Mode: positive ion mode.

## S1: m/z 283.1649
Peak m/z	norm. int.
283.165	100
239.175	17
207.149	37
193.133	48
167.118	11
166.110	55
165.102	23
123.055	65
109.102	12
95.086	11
Precursor loses CO2 to 239.175. Fragments with one fitting formula: 167.118 C9H15N2O+, 165.102 C9H13N2O+, 123.055 C6H7N2O+, 109.102 C8H13+, 95.086 C7H11+. Eluted at 2.3 min.

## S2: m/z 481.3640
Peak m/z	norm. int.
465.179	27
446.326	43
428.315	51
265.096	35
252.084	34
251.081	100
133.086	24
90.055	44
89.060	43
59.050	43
The ion is C27H49N2O5+. This scan alone may not settle the call. Eluted at 2.3 min.

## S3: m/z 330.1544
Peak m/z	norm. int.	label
297.122	8
285.149	45
237.112	23	C13H17O4+ loss of C2H7NO3
195.101	100	C11H15O3+ loss of C4H9NO4
163.075	31	C10H11O2+ loss of C5H13NO5
149.060	8	C9H9O2+ loss of C6H15NO5
109.101	7	C8H13+
98.985	10
92.024	23
92.018	14
C15H24NO7+; most likely C15H20O7 as [M+NH4]+. No structure assigned. Eluted at 2.4 min.

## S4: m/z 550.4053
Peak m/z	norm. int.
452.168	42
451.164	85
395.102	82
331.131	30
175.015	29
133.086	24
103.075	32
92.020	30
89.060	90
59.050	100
Fragments with one fitting formula: 133.086 C6H13O3+, 103.075 C5H11O2+, 89.060 C4H9O2+. Commonly read as 133.086 (polyethylene glycol unit), 89.060 (polyethylene glycol unit), though other structures fit. Eluted at 2.6 min.

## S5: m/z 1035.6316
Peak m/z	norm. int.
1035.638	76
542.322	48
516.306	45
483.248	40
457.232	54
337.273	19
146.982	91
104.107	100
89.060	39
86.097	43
Fragments with one fitting formula: 104.107 C5H14NO+, 89.060 C4H9O2+, 86.097 C5H12N+. Commonly read as 104.107 (choline), 89.060 (polyethylene glycol unit), 86.097 (leucine or isoleucine immonium), though other structures fit. Eluted at 3.2 min.

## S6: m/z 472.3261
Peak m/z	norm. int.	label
472.326	32	precursor
329.159	100
197.117	43	C11H17O3+
135.081	33	C9H11O+
121.065	44	C8H9O+
103.039	81	C4H7O3+
89.060	24
87.044	63	C4H7O2+
85.102	31	C6H13+
71.086	53	C5H11+
The ion is C25H46NO7+. Eluted at 3.2 min.

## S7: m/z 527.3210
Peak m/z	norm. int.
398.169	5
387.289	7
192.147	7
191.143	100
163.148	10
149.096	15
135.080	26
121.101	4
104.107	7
Fragments with one fitting formula: 135.080 C9H11O+, 104.107 C5H14NO+. Eluted at 3.4 min.

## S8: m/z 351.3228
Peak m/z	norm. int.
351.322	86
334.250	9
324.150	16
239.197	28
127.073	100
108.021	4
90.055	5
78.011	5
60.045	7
C19H39N6+; most likely C19H38N6 as [M+H]+. No structure assigned. Class: Triazines. Eluted at 3.6 min.
Chance of each structure for C19H38N6 [M+H]+: CC(C)(C)CC(C)(C)Nc1nc(N)nc(NC(C)(C)CC(C)(C)C)n1 (in silico) (18%); CCC(C)(C)C(C)(C)N(c1nc(N)nc(N)n1)C(C)(C)C(C)(C)CC (3%); something else (79%)

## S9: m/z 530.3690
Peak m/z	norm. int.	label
530.370	52	precursor
291.232	11	C19H31O2+
247.206	8	C17H27O+
121.065	13	C8H9O+
117.055	100	C5H9O3+
104.107	17
85.102	11	C6H13+
71.086	19	C5H11+
59.050	27	C3H7O+
57.071	8	C4H9+
[M+NH4]+ of C28H48O8; a weak lead is CCCCCCCCCc1ccc(OCCOCCOCCOCCOCCOCC(=O)OC)cc1 or something close to it. Eluted at 3.7 min.
Chance of each structure for C28H48O8 [M+NH4]+: CCCCCCCCCc1ccc(OCCOCCOCCOCCOCCOCC(=O)OC)cc1 (27%); CCCCCCC(C)(C)c1ccc(OCCOCCOCCOCCOCCOCC(=O)OC)cc1 (in silico) (9%); something else (64%)

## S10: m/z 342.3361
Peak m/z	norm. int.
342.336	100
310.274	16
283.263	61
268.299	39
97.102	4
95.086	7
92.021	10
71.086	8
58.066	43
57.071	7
C21H44NO2+; most likely C21H43NO2 as [M+H]+. No structure assigned. Eluted at 4.2 min.

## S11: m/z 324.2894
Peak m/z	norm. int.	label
324.289	46	precursor
306.277	7
123.116	11	C9H15+
109.101	13	C8H13+
97.101	7	C7H13+
95.086	18	C7H11+
81.070	16	C6H9+
69.071	13	C5H9+
67.055	10	C5H7+
62.061	100	C2H8NO+
Tentatively the lipid NAE 18:2 (C20H37NO2, [M+H]+). Eluted at 4.3 min.

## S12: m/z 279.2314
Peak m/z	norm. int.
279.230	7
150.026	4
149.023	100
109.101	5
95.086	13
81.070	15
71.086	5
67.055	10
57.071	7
The ion is C18H31O2+. Much of the strong signal is not assigned to this ion. Eluted at 4.5 min.

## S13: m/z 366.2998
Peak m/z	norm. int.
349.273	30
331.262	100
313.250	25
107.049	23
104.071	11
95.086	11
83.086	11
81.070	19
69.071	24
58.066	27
The ion is C22H40NO3+. Eluted at 4.5 min.

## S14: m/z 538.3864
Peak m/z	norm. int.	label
538.385	46	precursor
341.304	4
198.089	100	C6H17NO4P+
184.073	11	C5H15NO4P+
139.015	25	C3H8O4P+
104.107	29	C5H14NO+
86.097	29	C5H12N+
60.081	8	C3H10N+
C27H57NO7P+; most likely C27H56NO7P as [M+H]+. No structure assigned. Class: Glycerophospholipids. Eluted at 5.3 min.
Chance of each structure: CCCCCCCCCCCCCCCCOCC(COP(=O)(OC)OCC[N+](C)(C)C)OC(C)=O as [M]+ (12%); CCCCCCCCCCCCCCCCCC(=O)OCC(O)COP(=O)([O-])OCCC[N+](C)(C)C as [M+H]+ (5%); CCCCCCCCCCCCCCCCCC(=O)OCC(COP(=O)(O)OCC[N+](C)(C)C)OC as [M+H]+ (3%); something else (80%)

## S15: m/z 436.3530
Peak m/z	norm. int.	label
436.353	56	precursor
170.092	15	C7H12N3O2+
167.034	4
156.076	47	C6H10N3O2+
149.023	31	C8H5O3+
110.071	100	C5H8N3+
71.086	7	C5H11+
[M+H]+ of C25H45N3O3; probably His-C19:0, CCCCCCCCCCCCCCCCCCC(=O)NC(Cc1ncc[nH]1)C(=O)O or a near isomer. Class: Carboxylic acids and derivatives. Eluted at 5.3 min.
Chance of each structure for C25H45N3O3 [M+H]+: His-C19:0, CCCCCCCCCCCCCCCCCCC(=O)NC(Cc1ncc[nH]1)C(=O)O (36%); 3-(1H-imidazol-5-yl)-2-(nonadecanoylamino)propanoic acid, CCCCCCCCCCCCCCCCCCC(=O)NC(Cc1cnc[nH]1)C(=O)O (in silico) (6%); something else (58%)

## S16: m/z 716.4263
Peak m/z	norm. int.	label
207.138	64	C13H19O2+
195.037	10
191.143	100	C13H19O+
165.090	9	C10H13O2+
163.148	10	C12H19+
151.075	77	C9H11O2+
149.096	24	C10H13O+
135.080	40	C9H11O+
116.968	6
69.034	6	C4H5O+
Ion formula probably C42H58N3O7+. Eluted at 5.4 min.
Chance of each structure for C42H57N3O7 [M+H]+: Cc1cc(C(C)(C)C)c(O)c(C)c1Cn1c(=O)n(Cc2c(C)cc(C(C)(C)C)c(O)c2C)c(=O)n(Cc2c(C)c(O)c(C(C)(C)C)c(O)c2C)c1=O (in silico) (16%); something else (84%)

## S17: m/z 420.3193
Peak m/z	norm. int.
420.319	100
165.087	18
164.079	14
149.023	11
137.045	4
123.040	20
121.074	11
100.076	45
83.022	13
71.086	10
Fragments with one fitting formula: 149.023 C8H5O3+, 100.076 C5H10NO+, 71.086 C5H11+. Commonly read as 149.023 (phthalate), though other structures fit. Eluted at 5.5 min.

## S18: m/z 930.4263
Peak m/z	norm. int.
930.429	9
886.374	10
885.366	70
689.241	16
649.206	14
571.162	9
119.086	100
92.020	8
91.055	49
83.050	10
Fragments with one fitting formula: 119.086 C9H11+, 91.055 C7H7+, 83.050 C5H7O+. Commonly read as 91.055 (benzyl or tropylium), though other structures fit. Eluted at 5.6 min.

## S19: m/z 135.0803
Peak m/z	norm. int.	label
135.080	100	precursor
121.065	4	C8H9O+ loss of CH2
116.968	9
107.086	14	C8H11+ loss of CO
107.049	4	C7H7O+ loss of C2H4
105.070	5	C8H9+ loss of CH2O
92.932	4
91.055	11	C7H7+ loss of C2H4O
88.937	3
79.055	9	C6H7+ loss of C3H4O
C9H11O+; most likely C9H10O as [M+H]+. No structure assigned. Eluted at 5.7 min.

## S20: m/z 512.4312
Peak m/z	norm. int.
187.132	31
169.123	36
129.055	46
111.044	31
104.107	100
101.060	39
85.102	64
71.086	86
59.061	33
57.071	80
Fragments with one fitting formula: 169.123 C10H17O2+, 129.055 C6H9O3+, 111.044 C6H7O2+, 104.107 C5H14NO+, 101.060 C5H9O2+, 85.102 C6H13+, 71.086 C5H11+. Commonly read as 104.107 (choline), though other structures fit. Eluted at 5.9 min.

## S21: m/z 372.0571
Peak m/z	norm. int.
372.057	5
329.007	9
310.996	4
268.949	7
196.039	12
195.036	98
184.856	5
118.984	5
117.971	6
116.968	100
Tentative formulas, best first: C16H16FKN3O2S+ 0.59. If right, neutral C16H16FN3O2S, [M+K]+. Eluted at 5.9 min.

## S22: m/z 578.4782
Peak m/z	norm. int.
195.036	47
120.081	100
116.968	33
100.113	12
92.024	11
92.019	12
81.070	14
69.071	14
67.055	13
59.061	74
Fragments with one fitting formula: 120.081 C8H10N+, 100.113 C6H14N+, 92.024 C4H2N3+, 81.070 C6H9+, 67.055 C5H7+. Commonly read as 120.081 (phenylalanine immonium), though other structures fit. Eluted at 6.0 min.

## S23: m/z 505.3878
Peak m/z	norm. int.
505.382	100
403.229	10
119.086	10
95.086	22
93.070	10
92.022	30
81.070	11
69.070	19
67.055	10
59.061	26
Fragments with one fitting formula: 119.086 C9H11+, 95.086 C7H11+, 93.070 C7H9+, 81.070 C6H9+, 69.070 C5H9+, 67.055 C5H7+. Eluted at 6.1 min.

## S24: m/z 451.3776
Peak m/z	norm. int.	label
433.368	35	C28H49O3+ loss of H2O
415.356	67
95.086	36	C7H11+
93.070	23	C7H9+
92.020	28
81.070	27	C6H9+
69.071	24	C5H9+
67.055	27	C5H7+
60.081	100
57.071	22	C4H9+
Ion formula probably C28H51O4+. Eluted at 6.2 min.

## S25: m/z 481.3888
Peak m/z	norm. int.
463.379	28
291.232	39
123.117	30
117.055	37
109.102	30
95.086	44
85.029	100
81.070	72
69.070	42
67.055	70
Fragments with one fitting formula: 123.117 C9H15+, 117.055 C5H9O3+, 109.102 C8H13+, 95.086 C7H11+, 85.029 C4H5O2+, 81.070 C6H9+, 69.070 C5H9+. Eluted at 6.5 min.

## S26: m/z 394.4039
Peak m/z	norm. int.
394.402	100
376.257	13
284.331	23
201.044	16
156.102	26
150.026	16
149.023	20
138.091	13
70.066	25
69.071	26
Fragments with one fitting formula: 156.102 C8H14NO2+, 149.023 C8H5O3+, 70.066 C4H8N+. Commonly read as 149.023 (phthalate), 70.066 (proline immonium), though other structures fit. Eluted at 6.7 min.

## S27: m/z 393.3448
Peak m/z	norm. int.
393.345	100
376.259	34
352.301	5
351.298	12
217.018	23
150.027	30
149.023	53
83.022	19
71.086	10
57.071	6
Fragments with one fitting formula: 149.023 C8H5O3+, 71.086 C5H11+. Commonly read as 149.023 (phthalate), though other structures fit. Eluted at 6.7 min.

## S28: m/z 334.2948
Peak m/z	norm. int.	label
299.258	72
281.247	100
263.236	64
245.226	56	C18H29+ loss of H11NO4
140.067	52
97.101	61	C7H13+
95.086	56	C7H11+
83.086	84	C6H11+
81.070	60	C6H9+
69.070	60	C5H9+
The ion is C18H40NO4+. Class: Fatty Acyls. Eluted at 6.8 min.

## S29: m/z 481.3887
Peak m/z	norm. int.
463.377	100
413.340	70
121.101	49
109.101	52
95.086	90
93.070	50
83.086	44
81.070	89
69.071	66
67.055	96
Fragments with one fitting formula: 121.101 C9H13+, 109.101 C8H13+, 95.086 C7H11+, 93.070 C7H9+, 83.086 C6H11+, 81.070 C6H9+, 69.071 C5H9+, 67.055 C5H7+. Eluted at 6.8 min.

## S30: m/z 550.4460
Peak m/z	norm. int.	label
515.408	100
465.373	52	C32H49O2+ loss of CH11NO3
133.101	37	C10H13+
119.086	33	C9H11+
105.070	30	C8H9+
95.086	31	C7H11+
93.070	30	C7H9+
81.070	52	C6H9+
69.070	28	C5H9+
67.055	37	C5H7+
C33H60NO5+; most likely C33H56O5 as [M+NH4]+. No structure assigned. Eluted at 7.2 min.

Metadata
Sample origin: Homo sapiens
MS platform: Q-Exactive MS
Study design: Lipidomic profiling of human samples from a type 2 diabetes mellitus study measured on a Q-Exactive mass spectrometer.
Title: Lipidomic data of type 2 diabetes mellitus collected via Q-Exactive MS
Tags: metabolomics
MassIVE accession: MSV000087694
